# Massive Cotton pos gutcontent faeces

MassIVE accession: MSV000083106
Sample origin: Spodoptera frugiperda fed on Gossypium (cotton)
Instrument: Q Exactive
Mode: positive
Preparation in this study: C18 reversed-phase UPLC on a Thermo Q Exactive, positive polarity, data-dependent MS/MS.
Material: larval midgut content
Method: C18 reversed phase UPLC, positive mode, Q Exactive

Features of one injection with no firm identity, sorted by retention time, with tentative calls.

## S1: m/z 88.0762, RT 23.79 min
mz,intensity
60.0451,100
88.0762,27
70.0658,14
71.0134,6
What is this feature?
Mass differences fit H2O to 70.0658, C2H4 to 60.0451. Small ions: 70.0658 C4H8N+, 60.0451 C2H6NO+.

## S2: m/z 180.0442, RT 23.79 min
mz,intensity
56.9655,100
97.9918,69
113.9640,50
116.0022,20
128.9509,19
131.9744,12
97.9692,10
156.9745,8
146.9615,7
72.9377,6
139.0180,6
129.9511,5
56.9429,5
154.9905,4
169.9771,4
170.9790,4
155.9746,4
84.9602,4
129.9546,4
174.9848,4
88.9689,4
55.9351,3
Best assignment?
Likely calcium adduct ion: CaC6H10N3O+. Confidence 0.94.

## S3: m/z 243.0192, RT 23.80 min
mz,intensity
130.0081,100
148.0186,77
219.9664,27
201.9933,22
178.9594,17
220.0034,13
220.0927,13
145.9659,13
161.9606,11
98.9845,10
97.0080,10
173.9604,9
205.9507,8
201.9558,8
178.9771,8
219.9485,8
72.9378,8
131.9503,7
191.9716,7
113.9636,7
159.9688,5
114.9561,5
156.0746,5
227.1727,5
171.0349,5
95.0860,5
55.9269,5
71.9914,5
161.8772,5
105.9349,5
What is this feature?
Likely iron adduct ion: FeC8H13NO4+. Confidence 0.84.
